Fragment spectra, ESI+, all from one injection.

add_spectrum(title=1, precursor=186.0581, collision_energy=40, charge="1+", peakList=[(59.9412, 26), (70.0657, 16, "C4H8N+ (C4H4O2S lost)"), (72.0813, 21, "C4H10N+ (C4H2O2S lost)"), (75.9359, 23), (84.9601, 28), (93.0577, 131, "C6H7N+•"), (98.0966, 20, "C6H12N+ (C2O2S lost)"), (106.0655, 335, "C7H8N+ (CH4O2S lost)"), (115.1233, 10), (115.9543, 76), (132.9564, 11), (133.9645, 36), (141.1387, 11), (144.9566, 23), (162.9671, 21), (168.0475, 84, "C8H10NOS+ (H2O lost)"), (186.0578, 999, "C8H12NO2S+ (precursor)")])
Tentative composition C8H12NO2S+. This spectrum alone may not be enough to confirm it. Confidence 0.58. Elutes at 12.8 min.

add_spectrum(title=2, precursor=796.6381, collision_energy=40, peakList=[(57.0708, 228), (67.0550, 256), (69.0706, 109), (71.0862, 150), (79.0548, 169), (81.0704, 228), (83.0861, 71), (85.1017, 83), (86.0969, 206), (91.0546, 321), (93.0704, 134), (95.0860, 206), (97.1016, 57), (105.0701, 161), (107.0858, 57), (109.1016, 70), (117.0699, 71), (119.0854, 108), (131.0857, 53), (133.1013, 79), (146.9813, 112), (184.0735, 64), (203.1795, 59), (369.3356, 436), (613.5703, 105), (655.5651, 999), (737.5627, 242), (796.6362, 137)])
The ion is C44H89N2NaO6P+. The selected precursor is its M+1 isotope peak. Confidence 0.93. The spectrum may be mixed. Elutes at 12.9 min.

add_spectrum(title=3, precursor=778.5756, collision_energy=40, charge="1+", peakList=[(55.0550, 67, "C4H7+"), (65.0392, 44, "C5H5+"), (67.0550, 261, "C5H7+"), (69.0341, 38), (69.0706, 92, "C5H9+"), (79.0548, 193, "C6H7+"), (81.0705, 181, "C6H9+"), (83.0860, 48, "C6H11+"), (91.0547, 268, "C7H7+"), (93.0703, 162, "C7H9+"), (95.0858, 118, "C7H11+"), (97.0652, 41, "C6H9O+"), (102.1282, 51, "C6H16N+"), (105.0700, 133, "C8H9+"), (107.0857, 55, "C8H11+"), (116.1434, 133, "C7H18N+"), (117.0700, 67, "C9H9+"), (119.0856, 66, "C9H11+"), (121.1011, 60, "C9H13+"), (131.0855, 76, "C10H11+"), (145.1008, 41, "C11H13+"), (184.0732, 39), (294.3144, 87), (307.2991, 45, "C21H39O+"), (359.2578, 67, "C23H35O3+"), (387.2878, 999), (392.2907, 292), (637.5527, 39)])
The ion is C45H81NO7P+. Class: Glycerophospholipids. Confidence 1.00. Elutes at 12.5 min.

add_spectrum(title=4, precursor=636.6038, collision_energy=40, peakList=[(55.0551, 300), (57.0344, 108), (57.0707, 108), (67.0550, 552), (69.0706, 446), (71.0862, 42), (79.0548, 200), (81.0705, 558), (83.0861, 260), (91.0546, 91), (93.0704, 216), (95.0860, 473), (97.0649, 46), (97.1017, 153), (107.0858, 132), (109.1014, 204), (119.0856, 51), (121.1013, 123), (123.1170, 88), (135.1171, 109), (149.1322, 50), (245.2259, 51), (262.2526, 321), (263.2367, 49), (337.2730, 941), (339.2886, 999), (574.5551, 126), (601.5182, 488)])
Fragments with one fitting formula: 149.1322 C11H17+, 135.1171 C10H15+, 123.1170 C9H15+, 121.1013 C9H13+, 119.0856 C9H11+, 109.1014 C8H13+, 107.0858 C8H11+, 97.1017 C7H13+, 95.0860 C7H11+, 93.0704 C7H9+, 91.0546 C7H7+, 83.0861 C6H11+, 81.0705 C6H9+, 79.0548 C6H7+, 69.0706 C5H9+, 67.0550 C5H7+, 57.0707 C4H9+, 57.0344 C3H5O+, 55.0551 C4H7+. Ranked ion formulas (unconfirmed): C39H78N3O3+ (score 0.46, explains 94%). The spectrum may be mixed. Elutes at 12.4 min.

add_spectrum(title=5, precursor=388.3933, collision_energy=40, charge="1+", peakList=[(52.0657, 25), (58.0660, 307, "C3H8N+"), (59.0610, 30), (60.0814, 49, "C3H10N+"), (88.1128, 158, "C5H14N+"), (89.0601, 105), (91.0547, 769, "C7H7+"), (102.1278, 53, "C6H16N+"), (109.9873, 29), (119.0856, 281, "C9H11+"), (133.0860, 57), (177.8869, 27), (228.0773, 27), (248.9083, 25), (296.3301, 188), (371.2268, 69), (388.3930, 999, "C27H50N+ (precursor)")])
Likely N-Benzyldimethylstearyl ammonium, CCCCCCCCCCCCCCCCCC[N+](C)(C)Cc1ccccc1 or a close isomer (C27H50N, [M]+). Class: Benzene and substituted derivatives. Confidence 0.80. Elutes at 12.5 min.
Chance of each structure for C27H50N [M]+: N-Benzyldimethylstearyl ammonium, CCCCCCCCCCCCCCCCCC[N+](C)(C)Cc1ccccc1: 0.80; hexadecyl-dimethyl-(1-phenylpropan-2-yl)azanium, CCCCCCCCCCCCCCCC[N+](C)(C)C(C)Cc1ccccc1: 0.12; other: 0.08

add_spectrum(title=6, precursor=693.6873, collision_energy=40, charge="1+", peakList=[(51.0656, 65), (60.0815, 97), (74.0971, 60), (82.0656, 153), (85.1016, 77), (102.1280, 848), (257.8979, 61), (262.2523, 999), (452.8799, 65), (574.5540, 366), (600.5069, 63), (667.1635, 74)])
Fragments with one fitting formula: 102.1280 C6H16N+, 85.1016 C6H13+, 82.0656 C5H8N+, 74.0971 C4H12N+, 60.0815 C3H10N+. Elutes at 12.5 min.

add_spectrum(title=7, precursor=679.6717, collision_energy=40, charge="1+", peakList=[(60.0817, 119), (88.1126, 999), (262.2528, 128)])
Fragments with one fitting formula: 88.1126 C5H14N+, 60.0817 C3H10N+. Ranked ion formulas (unconfirmed): C43H87N2O3+ (score 0.44, explains 80%). Elutes at 12.5 min.

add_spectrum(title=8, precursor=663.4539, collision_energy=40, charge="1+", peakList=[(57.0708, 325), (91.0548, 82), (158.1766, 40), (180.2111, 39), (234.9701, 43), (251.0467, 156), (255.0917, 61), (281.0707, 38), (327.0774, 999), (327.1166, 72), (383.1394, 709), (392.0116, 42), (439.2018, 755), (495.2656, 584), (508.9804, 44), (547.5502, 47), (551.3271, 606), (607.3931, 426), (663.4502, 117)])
Losses from the precursor: C4H8 to 607.3931. Fragments with one fitting formula: 91.0548 C7H7+, 57.0708 C4H9+. Elutes at 12.5 min.

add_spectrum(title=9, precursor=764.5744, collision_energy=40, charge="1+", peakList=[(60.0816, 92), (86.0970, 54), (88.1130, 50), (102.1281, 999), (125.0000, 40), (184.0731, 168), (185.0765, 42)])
Fragments with one fitting formula: 102.1281 C6H16N+, 86.0970 C5H12N+, 60.0816 C3H10N+. Elutes at 12.6 min.

add_spectrum(title=10, precursor=592.5672, collision_energy=40, charge="1+", peakList=[(55.0550, 36), (67.0550, 41, "C5H7+"), (69.0706, 41, "C5H9+"), (69.0827, 44), (79.0549, 36), (81.0705, 56, "C6H9+"), (82.0657, 174, "C5H8N+"), (93.0705, 37), (95.0859, 43, "C7H11+"), (96.0813, 40), (250.2525, 83, "C17H32N+"), (262.2522, 999, "C18H32N+"), (280.2627, 137, "C18H34NO+"), (556.5406, 40), (574.5544, 115, "C38H72NO2+ (H2O lost)")])
A weak lead: Cer 38:2;O2, C38H73NO3, [M+H]+. Confidence 0.62. Elutes at 12.6 min.

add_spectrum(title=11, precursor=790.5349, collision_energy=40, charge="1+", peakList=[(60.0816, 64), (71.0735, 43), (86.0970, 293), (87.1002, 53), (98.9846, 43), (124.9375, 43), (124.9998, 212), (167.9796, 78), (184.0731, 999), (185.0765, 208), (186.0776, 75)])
Fragments with one fitting formula: 86.0970 C5H12N+, 60.0816 C3H10N+. The spectrum may be mixed. Elutes at 12.7 min.

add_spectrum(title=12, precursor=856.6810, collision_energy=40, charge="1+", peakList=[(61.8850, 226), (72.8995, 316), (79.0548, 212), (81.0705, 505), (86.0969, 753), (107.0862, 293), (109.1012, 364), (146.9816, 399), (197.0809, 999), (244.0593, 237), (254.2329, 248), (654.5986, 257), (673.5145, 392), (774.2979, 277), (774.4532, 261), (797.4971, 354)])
Fragments with one fitting formula: 109.1012 C8H13+, 107.0862 C8H11+, 86.0969 C5H12N+, 81.0705 C6H9+, 79.0548 C6H7+. Elutes at 12.9 min.

add_spectrum(title=13, precursor=614.5485, collision_energy=40, charge="1+", peakList=[(70.0655, 25, "C4H8N+"), (88.1125, 32, "C5H14N+"), (89.0600, 82), (133.0856, 33), (155.9592, 30), (401.0269, 26), (550.5579, 45, "C36H72NO2+ (C2HNaO lost)"), (599.5709, 29), (614.5471, 999, "C38H73NNaO3+ (precursor)")])
A weak lead: Cer 38:2;O2, C38H73NO3, [M+Na]+. This ion alone may not settle the call. Confidence 0.58. Elutes at 12.4 min.

add_spectrum(title=14, precursor=178.1225, collision_energy=40, charge="1+", peakList=[(58.0659, 156, "C3H8N+ (C8H8O lost)"), (73.0290, 78), (88.0221, 387), (91.0548, 203, "C7H7+ (C4H9NO lost)"), (119.0492, 280, "C8H7O+ (C3H9N lost)"), (121.0888, 79, "C8H11N+•"), (132.1019, 66), (133.0647, 68, "C9H9O+ (C2H7N lost)"), (149.1200, 107, "C10H15N+•"), (160.1119, 47, "C11H14N+ (H2O lost)"), (163.1358, 64), (178.1220, 999, "C11H16NO+ (precursor)")])
The ion is C11H16NO+. Confidence 1.00. The spectrum may be mixed. Elutes at 12.5 min.
Chance of each structure for C11H16NO [M]+: trimethyl(phenacyl)azanium, C[N+](C)(C)CC(=O)c1ccccc1: 0.29; trimethyl-(2-oxo-1-phenylethyl)azanium, C[N+](C)(C)C(C=O)c1ccccc1: 0.06; (4-formylphenyl)methyl-trimethylazanium, C[N+](C)(C)Cc1ccc(C=O)cc1: 0.05; other: 0.60

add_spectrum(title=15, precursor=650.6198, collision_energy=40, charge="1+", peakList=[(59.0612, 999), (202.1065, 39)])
Fragments with one fitting formula: 59.0612 C2H7N2+. Ranked ion formulas (unconfirmed): C40H80N3O3+ (score 0.19, explains 78%). Elutes at 12.4 min.

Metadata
Sample origin: Mus musculus
Mass spectrometer: Thermo Q Exactive Plus Orbitrap
Study design: Cardiac lipidome changes were profiled in mice after transverse aortic constriction (TAC) or sham surgery at 3 days, 2 weeks and 8 weeks. Hepatocyte-specific and cardiomyocyte-specific Fgf21 knockout mice at 8 weeks post-TAC were compared with floxed controls to separate endocrine from autocrine FGF21 effects.
Material: heart
Genotype: Fgf21 floxed control (wild type)
Method: positive ion mode, reversed phase C18
Treatment: transverse aortic constriction
Time: 3 days post-surgery
Study: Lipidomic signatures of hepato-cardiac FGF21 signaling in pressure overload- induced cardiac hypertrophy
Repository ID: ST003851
